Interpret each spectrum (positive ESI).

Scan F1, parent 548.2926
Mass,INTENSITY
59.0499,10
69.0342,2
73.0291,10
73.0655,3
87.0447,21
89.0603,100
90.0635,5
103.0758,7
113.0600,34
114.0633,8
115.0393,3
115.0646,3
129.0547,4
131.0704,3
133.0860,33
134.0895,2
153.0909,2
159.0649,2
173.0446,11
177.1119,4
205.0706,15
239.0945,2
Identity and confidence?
Low-mass fragments fit 113.0600 C6H9O2+, 103.0758 C5H11O2+, 89.0603 C4H9O2+, 87.0447 C4H7O2+, 73.0291 C3H5O2+, 59.0499 C3H7O+. Retention time: 5.3 min.

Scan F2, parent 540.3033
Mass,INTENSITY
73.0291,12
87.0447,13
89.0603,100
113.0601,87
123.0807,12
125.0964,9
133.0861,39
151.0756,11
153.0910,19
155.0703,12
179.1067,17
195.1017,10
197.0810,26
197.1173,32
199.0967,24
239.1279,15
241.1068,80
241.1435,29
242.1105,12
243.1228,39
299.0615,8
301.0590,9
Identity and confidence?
Low-mass fragments fit 125.0964 C8H13O+, 123.0807 C8H11O+, 113.0601 C6H9O2+, 89.0603 C4H9O2+, 87.0447 C4H7O2+, 73.0291 C3H5O2+. Retention time: 5.3 min.

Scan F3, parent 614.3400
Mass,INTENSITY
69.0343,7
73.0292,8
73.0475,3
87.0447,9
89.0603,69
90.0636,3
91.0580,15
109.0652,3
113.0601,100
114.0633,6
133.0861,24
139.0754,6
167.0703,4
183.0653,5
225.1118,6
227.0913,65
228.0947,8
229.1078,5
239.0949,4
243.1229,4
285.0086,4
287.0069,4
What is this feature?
Low-mass fragments fit 113.0601 C6H9O2+, 89.0603 C4H9O2+, 87.0447 C4H7O2+, 73.0292 C3H5O2+, 69.0343 C4H5O+. Retention time: 5.3 min.

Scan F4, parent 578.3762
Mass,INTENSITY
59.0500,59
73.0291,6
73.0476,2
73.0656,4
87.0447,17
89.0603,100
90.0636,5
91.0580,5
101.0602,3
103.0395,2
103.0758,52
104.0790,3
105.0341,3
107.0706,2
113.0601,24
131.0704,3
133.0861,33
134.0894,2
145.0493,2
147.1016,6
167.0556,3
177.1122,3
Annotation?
Low-mass fragments fit 113.0601 C6H9O2+, 103.0758 C5H11O2+, 89.0603 C4H9O2+, 87.0447 C4H7O2+, 73.0291 C3H5O2+, 59.0500 C3H7O+. Retention time: 5.3 min.

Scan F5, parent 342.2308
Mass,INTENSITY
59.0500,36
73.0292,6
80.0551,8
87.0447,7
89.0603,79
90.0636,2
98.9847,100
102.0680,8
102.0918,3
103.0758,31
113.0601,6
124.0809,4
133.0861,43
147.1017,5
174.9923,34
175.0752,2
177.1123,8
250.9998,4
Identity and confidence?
Low-mass fragments fit 113.0601 C6H9O2+, 103.0758 C5H11O2+, 89.0603 C4H9O2+, 87.0447 C4H7O2+, 73.0292 C3H5O2+, 59.0500 C3H7O+. Retention time: 5.3 min.

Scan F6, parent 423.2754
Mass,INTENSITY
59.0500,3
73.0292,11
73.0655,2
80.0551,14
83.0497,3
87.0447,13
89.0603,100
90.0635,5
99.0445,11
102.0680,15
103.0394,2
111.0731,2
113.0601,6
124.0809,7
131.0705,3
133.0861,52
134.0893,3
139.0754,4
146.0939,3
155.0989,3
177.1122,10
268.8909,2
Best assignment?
Low-mass fragments fit 113.0601 C6H9O2+, 99.0445 C5H7O2+, 89.0603 C4H9O2+, 87.0447 C4H7O2+, 73.0292 C3H5O2+. Retention time: 5.3 min.

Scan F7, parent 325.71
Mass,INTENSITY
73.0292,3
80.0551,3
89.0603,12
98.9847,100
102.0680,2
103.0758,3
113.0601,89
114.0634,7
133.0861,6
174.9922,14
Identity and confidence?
Low-mass fragments fit 113.0601 C6H9O2+, 89.0603 C4H9O2+. Retention time: 5.3 min.

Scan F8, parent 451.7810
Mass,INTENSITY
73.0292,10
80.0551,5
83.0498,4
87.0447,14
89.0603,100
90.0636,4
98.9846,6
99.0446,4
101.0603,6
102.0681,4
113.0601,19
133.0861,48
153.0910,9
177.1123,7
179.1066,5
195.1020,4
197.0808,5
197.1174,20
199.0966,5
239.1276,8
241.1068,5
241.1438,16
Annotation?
Low-mass fragments fit 113.0601 C6H9O2+, 101.0603 C5H9O2+, 89.0603 C4H9O2+, 87.0447 C4H7O2+, 73.0292 C3H5O2+. Retention time: 5.3 min.

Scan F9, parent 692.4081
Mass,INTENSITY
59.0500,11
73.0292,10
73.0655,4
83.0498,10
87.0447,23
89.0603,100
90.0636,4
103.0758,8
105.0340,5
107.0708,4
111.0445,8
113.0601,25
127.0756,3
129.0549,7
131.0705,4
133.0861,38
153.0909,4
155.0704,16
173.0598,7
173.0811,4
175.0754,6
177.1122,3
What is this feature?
Low-mass fragments fit 129.0549 C6H9O3+, 113.0601 C6H9O2+, 111.0445 C6H7O2+, 103.0758 C5H11O2+, 89.0603 C4H9O2+, 87.0447 C4H7O2+, 83.0498 C5H7O+, 73.0292 C3H5O2+, 59.0500 C3H7O+. Retention time: 5.3 min.

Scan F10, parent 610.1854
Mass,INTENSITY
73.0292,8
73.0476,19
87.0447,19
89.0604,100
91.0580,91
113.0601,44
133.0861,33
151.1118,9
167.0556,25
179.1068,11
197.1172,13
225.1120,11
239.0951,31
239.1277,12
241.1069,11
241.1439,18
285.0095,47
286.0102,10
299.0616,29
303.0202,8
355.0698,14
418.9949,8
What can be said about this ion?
Low-mass fragments fit 113.0601 C6H9O2+, 89.0604 C4H9O2+, 87.0447 C4H7O2+, 73.0292 C3H5O2+. Retention time: 5.3 min.

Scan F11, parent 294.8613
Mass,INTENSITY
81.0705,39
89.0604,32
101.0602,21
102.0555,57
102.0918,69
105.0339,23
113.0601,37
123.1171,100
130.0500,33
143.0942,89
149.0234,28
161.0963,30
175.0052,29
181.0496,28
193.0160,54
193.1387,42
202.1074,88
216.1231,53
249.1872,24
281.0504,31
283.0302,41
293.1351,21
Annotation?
Low-mass fragments fit 89.0604 C4H9O2+, 81.0705 C6H9+. Retention time: 5.3 min.

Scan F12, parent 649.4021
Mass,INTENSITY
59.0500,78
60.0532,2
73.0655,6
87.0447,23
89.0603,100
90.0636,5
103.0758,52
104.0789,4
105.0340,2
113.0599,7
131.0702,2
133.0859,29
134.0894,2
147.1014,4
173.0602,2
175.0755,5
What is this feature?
Low-mass fragments fit 113.0599 C6H9O2+, 103.0758 C5H11O2+, 89.0603 C4H9O2+, 87.0447 C4H7O2+, 73.0655 C4H9O+, 59.0500 C3H7O+. Retention time: 5.4 min.

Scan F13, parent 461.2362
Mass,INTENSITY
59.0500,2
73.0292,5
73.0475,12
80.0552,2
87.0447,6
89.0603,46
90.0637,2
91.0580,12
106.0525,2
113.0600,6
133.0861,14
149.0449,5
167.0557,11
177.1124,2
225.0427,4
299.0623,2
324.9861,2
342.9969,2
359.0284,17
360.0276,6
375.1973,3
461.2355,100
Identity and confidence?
Low-mass fragments fit 113.0600 C6H9O2+, 89.0603 C4H9O2+, 87.0447 C4H7O2+, 73.0292 C3H5O2+. Retention time: 5.4 min.

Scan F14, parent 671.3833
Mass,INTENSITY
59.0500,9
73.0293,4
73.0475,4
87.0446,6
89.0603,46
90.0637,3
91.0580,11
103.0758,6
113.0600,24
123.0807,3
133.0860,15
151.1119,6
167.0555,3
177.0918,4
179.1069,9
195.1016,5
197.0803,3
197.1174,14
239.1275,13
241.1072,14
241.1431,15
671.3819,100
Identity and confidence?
Low-mass fragments fit 123.0807 C8H11O+, 113.0600 C6H9O2+, 103.0758 C5H11O2+, 89.0603 C4H9O2+, 87.0446 C4H7O2+, 73.0293 C3H5O2+, 59.0500 C3H7O+. Retention time: 5.4 min.

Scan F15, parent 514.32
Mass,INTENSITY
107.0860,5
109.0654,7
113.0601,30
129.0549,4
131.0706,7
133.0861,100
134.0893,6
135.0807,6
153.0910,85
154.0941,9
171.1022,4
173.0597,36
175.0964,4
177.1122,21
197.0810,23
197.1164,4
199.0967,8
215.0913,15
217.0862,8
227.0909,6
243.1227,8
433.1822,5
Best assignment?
Low-mass fragments fit 135.0807 C9H11O+, 131.0706 C6H11O3+, 113.0601 C6H9O2+, 109.0654 C7H9O+, 107.0860 C8H11+. Retention time: 5.4 min.

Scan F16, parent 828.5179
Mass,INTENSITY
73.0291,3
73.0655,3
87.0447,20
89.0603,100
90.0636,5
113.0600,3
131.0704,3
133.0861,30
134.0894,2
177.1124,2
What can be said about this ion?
Low-mass fragments fit 89.0603 C4H9O2+, 87.0447 C4H7O2+. Retention time: 5.4 min.

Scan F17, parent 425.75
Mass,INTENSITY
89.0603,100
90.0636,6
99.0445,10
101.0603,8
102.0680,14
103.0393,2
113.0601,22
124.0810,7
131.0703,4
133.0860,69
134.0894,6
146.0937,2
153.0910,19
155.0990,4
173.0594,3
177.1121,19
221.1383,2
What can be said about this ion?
Low-mass fragments fit 113.0601 C6H9O2+, 101.0603 C5H9O2+, 99.0445 C5H7O2+, 89.0603 C4H9O2+. Retention time: 5.4 min.

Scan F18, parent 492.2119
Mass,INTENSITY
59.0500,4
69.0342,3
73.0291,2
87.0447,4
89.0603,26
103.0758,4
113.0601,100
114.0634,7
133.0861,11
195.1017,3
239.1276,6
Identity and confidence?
Low-mass fragments fit 113.0601 C6H9O2+, 89.0603 C4H9O2+. Retention time: 5.4 min.

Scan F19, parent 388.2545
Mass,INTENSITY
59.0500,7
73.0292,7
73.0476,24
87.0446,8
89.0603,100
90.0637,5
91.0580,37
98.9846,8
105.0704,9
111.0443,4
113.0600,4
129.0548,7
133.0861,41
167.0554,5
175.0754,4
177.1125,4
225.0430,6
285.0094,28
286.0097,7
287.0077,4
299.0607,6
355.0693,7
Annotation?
Low-mass fragments fit 105.0704 C8H9+, 89.0603 C4H9O2+, 87.0446 C4H7O2+, 73.0292 C3H5O2+, 59.0500 C3H7O+. Retention time: 5.4 min.

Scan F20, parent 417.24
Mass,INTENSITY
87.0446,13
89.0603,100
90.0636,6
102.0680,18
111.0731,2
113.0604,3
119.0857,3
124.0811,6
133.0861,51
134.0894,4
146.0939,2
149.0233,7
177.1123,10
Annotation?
Reads as magnesium adduct ion (MgC13H37N4O9+). Estimated probability 0.59. Retention time: 5.4 min.

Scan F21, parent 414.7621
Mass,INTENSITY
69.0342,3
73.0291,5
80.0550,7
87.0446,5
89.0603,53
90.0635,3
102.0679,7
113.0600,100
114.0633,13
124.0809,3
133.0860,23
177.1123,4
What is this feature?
Low-mass fragments fit 113.0600 C6H9O2+, 89.0603 C4H9O2+, 87.0446 C4H7O2+. Retention time: 5.4 min.

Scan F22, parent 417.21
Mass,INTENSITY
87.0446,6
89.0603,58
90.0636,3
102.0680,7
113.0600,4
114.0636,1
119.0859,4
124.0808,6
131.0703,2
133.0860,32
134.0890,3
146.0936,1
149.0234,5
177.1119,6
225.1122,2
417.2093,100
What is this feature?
Low-mass fragments fit 119.0859 C9H11+, 113.0600 C6H9O2+, 89.0603 C4H9O2+, 87.0446 C4H7O2+. Retention time: 5.4 min.

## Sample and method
Species: Theonella swinhoei
Mass spectrometer: Q Exactive
Preparation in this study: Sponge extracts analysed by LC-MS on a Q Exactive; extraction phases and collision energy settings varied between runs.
Title: Theonella swinhoei (white chemotype)
